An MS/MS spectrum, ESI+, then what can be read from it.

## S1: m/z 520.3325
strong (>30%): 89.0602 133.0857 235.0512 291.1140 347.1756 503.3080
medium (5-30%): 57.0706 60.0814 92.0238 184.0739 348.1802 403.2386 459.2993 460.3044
Composition C22H50NO12+; not identified further. This scan alone may not settle the call. Retention 7.8 min.

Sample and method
Species: Homo sapiens
Acquired on: Q-Exactive MS
Study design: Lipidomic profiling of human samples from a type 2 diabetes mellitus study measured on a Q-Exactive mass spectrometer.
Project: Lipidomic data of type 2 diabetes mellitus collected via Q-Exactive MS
Tags: metabolomics
